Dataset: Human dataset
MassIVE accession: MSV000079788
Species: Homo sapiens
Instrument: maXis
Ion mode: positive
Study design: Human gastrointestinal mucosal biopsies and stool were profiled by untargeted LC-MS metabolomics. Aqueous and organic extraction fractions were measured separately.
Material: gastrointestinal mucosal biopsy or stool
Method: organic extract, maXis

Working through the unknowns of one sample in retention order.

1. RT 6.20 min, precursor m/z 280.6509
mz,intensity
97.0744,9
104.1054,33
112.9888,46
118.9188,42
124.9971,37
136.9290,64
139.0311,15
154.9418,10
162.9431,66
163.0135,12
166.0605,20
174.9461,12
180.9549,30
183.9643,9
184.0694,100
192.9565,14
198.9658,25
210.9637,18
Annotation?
Reads as inorganic or metal-containing ion. Confidence 0.80.

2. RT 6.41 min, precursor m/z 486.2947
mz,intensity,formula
145.9960,11,C2H6NNaO3P+
169.0904,8,
176.9917,60,C3H7NaO5P+
184.0708,33,
195.0028,7,
208.0522,7,
280.3007,19,C19H38N+
344.1965,9,
363.2855,8,C21H40NaO3+
365.1537,9,
365.2450,9,C18H38O5P+
425.2408,17,C21H39NaO5P+ (C2H7NO lost)
441.2162,9,
443.2505,100,C21H41NaO6P+ (C2H5N lost)
444.2583,46,
445.2714,17,
468.2928,9,
486.2951,13,C23H46NNaO6P+ (precursor)
What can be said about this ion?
A weak lead: LPE O-18:2, C23H46NO6P, [M+Na]+. Confidence 0.60.

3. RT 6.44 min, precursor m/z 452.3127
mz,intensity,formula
107.0861,6,C8H11+
112.1366,5,
126.0819,5,
142.0285,7,
155.0097,7,C3H8O5P+
156.8987,5,
265.1084,5,
280.2997,100,C19H38N+
280.3435,8,
280.9442,5,
281.3023,29,
282.3008,5,
298.3103,28,C19H40NO+
299.3146,8,
313.2716,5,C19H37O3+
341.1682,5,
434.2982,7,C22H45NO5P+ (H2O lost)
452.3169,8,C22H47NO6P+ (precursor)
What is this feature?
Probably LPE O-17:1, C22H46NO6P, as [M+H]+. Confidence 0.76.

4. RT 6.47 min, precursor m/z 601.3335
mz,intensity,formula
109.0325,2,
109.1002,3,
155.0096,17,C3H8O5P+
173.0225,6,
184.0730,10,
186.0788,2,
261.0367,5,
267.2667,6,C18H35O+
268.2704,3,
317.0616,3,
317.2155,3,
335.0674,3,
341.3041,100,C21H41O3+
342.3060,31,
343.3088,6,
429.3210,4,
478.3312,2,
504.3540,3,
Annotation?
A weak lead: LPI 18:0, C27H53O12P, [M+H]+. Confidence 0.62.

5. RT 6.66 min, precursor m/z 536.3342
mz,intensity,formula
53.0244,8,
99.0417,25,
104.1055,22,C5H14NO+
129.0552,9,C6H9O3+
155.0114,27,
173.0808,100,C8H13O4+
174.0859,17,
184.0724,96,
185.0749,11,
266.2856,31,C18H36N+
267.2891,14,
278.0737,13,
279.2685,16,C19H35O+
341.2977,9,
364.2547,32,
365.2618,11,
395.3138,11,C24H43O4+
397.3160,11,
Annotation?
Best ion formula, uncertain: C26H51NO8P+. Class: Glycerophospholipids. Confidence 0.59.

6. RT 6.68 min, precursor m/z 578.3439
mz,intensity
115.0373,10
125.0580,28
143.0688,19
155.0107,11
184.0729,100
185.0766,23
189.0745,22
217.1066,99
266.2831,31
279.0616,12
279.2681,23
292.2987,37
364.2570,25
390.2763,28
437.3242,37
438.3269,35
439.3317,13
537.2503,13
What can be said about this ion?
Formula candidates: C28H53NO9P+ (score 0.22, explains 92%). Precursor loses C2H8NO4P to 437.3242.

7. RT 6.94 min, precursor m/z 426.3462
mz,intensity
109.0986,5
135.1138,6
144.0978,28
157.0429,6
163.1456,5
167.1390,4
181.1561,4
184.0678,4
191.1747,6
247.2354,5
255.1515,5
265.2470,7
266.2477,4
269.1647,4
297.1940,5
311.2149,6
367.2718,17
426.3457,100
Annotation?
Precursor loses C3H9N to 367.2718.

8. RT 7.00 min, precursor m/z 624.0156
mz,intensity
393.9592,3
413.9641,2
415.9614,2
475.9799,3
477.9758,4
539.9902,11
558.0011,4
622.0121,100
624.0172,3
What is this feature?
Reads as inorganic or metal-containing ion. Confidence 0.80.

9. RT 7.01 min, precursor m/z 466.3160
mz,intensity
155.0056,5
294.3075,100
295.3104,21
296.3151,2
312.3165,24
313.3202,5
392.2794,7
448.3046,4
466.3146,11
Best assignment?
Best ion formula, uncertain: C26H44NO6+. The call may need more than this one scan. Much of the strong signal is not assigned to this ion.

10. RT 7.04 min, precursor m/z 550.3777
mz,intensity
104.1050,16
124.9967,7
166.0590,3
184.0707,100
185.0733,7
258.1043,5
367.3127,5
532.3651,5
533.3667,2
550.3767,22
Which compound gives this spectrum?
Best ion formula, uncertain: C26H58NNaO7P+. Another ion of the same compound would help confirm this. Confidence 0.57.

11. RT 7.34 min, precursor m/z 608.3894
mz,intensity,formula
109.1003,7,C8H13+
110.0353,5,
125.0019,10,
133.1006,6,C10H13+
144.0732,5,
146.0988,5,
155.0138,5,
165.0824,5,
184.0726,100,
185.0769,16,
195.0060,5,
215.0907,6,C10H15O5+
284.1151,5,
339.2835,7,
392.3066,8,
467.3731,7,C28H51O5+
519.2294,5,
608.3919,8,C30H59NO9P+ (precursor)
Annotation?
Best ion formula, uncertain: C30H59NO9P+. Confidence 0.56.

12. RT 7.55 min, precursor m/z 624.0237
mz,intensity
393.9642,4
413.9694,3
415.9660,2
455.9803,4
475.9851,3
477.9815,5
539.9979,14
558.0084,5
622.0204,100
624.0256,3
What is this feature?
Reads as inorganic or metal-containing ion. A better scan would help confirm this. Confidence 0.62.

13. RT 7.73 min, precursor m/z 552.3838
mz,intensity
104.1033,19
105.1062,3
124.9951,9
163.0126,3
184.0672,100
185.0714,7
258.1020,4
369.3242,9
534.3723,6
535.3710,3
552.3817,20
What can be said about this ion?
Best ion formula, uncertain: C31H54NO7+. The call may need more than this one scan. Much of the strong signal is not assigned to this ion.

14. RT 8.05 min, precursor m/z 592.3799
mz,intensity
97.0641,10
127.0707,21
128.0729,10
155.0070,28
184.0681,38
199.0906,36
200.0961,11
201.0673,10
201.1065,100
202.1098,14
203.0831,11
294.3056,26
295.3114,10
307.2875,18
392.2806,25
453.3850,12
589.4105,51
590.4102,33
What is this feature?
Not annotated.

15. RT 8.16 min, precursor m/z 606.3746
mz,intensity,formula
113.0588,25,C6H9O2+
123.0472,9,
129.0558,11,
135.1163,8,C10H15+
140.9646,8,
141.0530,63,C7H9O3+
155.0112,8,
184.0747,11,
189.0746,9,C8H13O5+
215.0906,100,C10H15O5+
216.0945,17,
253.2531,7,C17H33O+
294.3134,23,C20H40N+
295.3213,14,
307.2970,14,C21H39O+
392.2910,23,
393.2971,12,C24H41O4+
394.2861,8,
What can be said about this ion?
A weak lead: LPS 24:2, C30H56NO9P, [M+H]+. A better scan would help confirm this. Confidence 0.64.

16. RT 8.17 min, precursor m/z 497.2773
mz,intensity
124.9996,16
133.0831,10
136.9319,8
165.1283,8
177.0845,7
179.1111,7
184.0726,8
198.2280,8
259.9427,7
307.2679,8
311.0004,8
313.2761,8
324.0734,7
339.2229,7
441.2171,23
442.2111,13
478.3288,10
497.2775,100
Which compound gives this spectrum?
Precursor loses C4H8 to 441.2171.

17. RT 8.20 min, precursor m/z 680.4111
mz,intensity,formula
57.0647,2,
109.0997,8,C8H13+
125.0025,3,
155.0103,4,C3H8O5P+
155.1066,7,C9H15O2+
184.0728,100,
185.0772,9,
242.1450,3,
341.3006,3,
342.3026,3,
354.3081,5,
479.3959,3,
495.4007,18,C30H55O5+
496.4054,12,
497.4102,3,
519.2728,2,
537.5176,2,
678.4706,3,
Identity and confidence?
A weak lead: PS 27:1;O, C33H62NO11P, [M+H]+. Confidence 0.62.

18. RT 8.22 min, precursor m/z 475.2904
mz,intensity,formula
147.1153,3,
176.0165,3,
193.0325,2,
197.0661,2,
251.0437,91,
252.0468,14,
253.0531,3,
307.1054,100,C16H16N2NaO3+
308.1072,27,
309.1121,3,
337.2698,3,
339.2885,2,
363.1663,92,C20H24N2NaO3+
364.1721,21,
419.2249,9,
420.2280,2,
475.2840,3,
Identity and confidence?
Best ion formula, uncertain: C28H40N2NaO3+. A better scan would help confirm this. Confidence 0.81.

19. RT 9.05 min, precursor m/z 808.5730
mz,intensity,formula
146.9803,100,C2H5NaO4P+
147.9818,5,
184.0713,56,
265.2498,7,
467.2502,7,C23H41NaO6P+
603.5287,27,
604.5319,10,
625.4375,5,
625.5096,55,
626.5115,28,
627.5179,6,
629.4678,13,
749.4237,4,
749.5007,47,C41H75NaO8P+ (C3H9N lost)
750.5042,21,
751.5075,8,
753.4603,7,
808.5742,61,C44H84NNaO8P+ (precursor)
What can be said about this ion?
Best ion formula, uncertain: C44H84NNaO8P+. A better scan would help confirm this. Confidence 0.75.

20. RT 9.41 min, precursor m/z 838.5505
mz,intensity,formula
119.0838,5,C9H11+
146.9810,7,
168.0609,5,
184.0719,100,
185.0748,4,
239.2299,4,
274.0883,5,
577.5231,4,
578.5098,6,C36H68NO4+
655.4879,56,
655.5750,10,
656.4910,24,
657.4955,8,
657.5711,4,
779.4745,48,
780.4785,17,
836.5266,5,
838.5526,29,C46H81NO10P+ (precursor)
Annotation?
Best ion formula, uncertain: C46H81NO10P+. Class: Glycerophospholipids. A better scan would help confirm this. Confidence 0.75.

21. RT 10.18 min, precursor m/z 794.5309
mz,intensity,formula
146.9821,9,
184.0734,34,
185.0765,3,
611.4646,100,
612.4677,36,
613.4753,12,
614.4794,2,
735.4570,46,C39H69NaO9P+ (C3H9N lost)
736.4601,22,
737.4674,11,C39H71NaO9P+ (C3H7N lost)
794.5294,28,C42H78NNaO9P+ (precursor)
What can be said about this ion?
Best ion formula, uncertain: C42H78NNaO9P+. A better scan would help confirm this. Confidence 0.72.

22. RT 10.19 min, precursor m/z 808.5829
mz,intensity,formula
146.9815,100,C2H5NaO4P+
147.9855,4,
184.0734,37,
465.2386,4,
467.2511,4,C23H41NaO6P+
603.5336,29,
604.5363,8,
605.5402,6,
625.5164,64,
626.5194,27,
627.5231,7,
665.3763,4,
724.4520,4,
749.5087,51,C41H75NaO8P+ (C3H9N lost)
750.5096,26,
751.4448,5,
751.5152,6,
808.5823,78,C44H84NNaO8P+ (precursor)
Best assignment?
Composition C44H84NNaO8P+; not identified further. Class: Glycerophospholipids. Confidence 0.95.

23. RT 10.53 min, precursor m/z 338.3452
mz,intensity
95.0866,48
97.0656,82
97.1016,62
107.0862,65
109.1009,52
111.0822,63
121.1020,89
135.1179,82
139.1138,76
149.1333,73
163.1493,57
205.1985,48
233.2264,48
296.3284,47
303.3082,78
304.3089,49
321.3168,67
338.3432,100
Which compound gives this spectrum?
Precursor loses NH3 to 321.3168, H2O + NH3 to 303.3082. By mass alone: 121.1020 C9H13+, 109.1009 C8H13+, 107.0862 C8H11+, 97.1016 C7H13+, 97.0656 C6H9O+, 95.0866 C7H11+.

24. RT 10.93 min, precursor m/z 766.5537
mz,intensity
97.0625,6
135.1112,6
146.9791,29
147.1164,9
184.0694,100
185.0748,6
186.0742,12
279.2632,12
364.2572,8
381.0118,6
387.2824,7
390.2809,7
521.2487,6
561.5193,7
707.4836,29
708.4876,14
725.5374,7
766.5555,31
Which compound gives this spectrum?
Precursor loses C3H9N to 707.4836. By mass alone: 147.1164 C11H15+, 135.1112 C5H15N2O2+.

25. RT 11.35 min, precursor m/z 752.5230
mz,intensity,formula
95.0877,4,
146.9822,32,C4H4O4P+
184.0739,100,
185.0765,17,
186.0777,4,
361.2784,3,
363.2898,8,C23H39O3+
392.2914,4,
450.3064,3,
547.4754,9,
549.4833,3,
569.4569,23,
570.4579,12,C33H65NO4P+
571.4598,5,
693.4470,19,C39H66O8P+ (C3H9N lost)
694.4537,9,
695.4736,4,
752.5233,22,C42H75NO8P+ (precursor)
What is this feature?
Best ion formula, uncertain: C42H75NO8P+. Confidence 0.50.
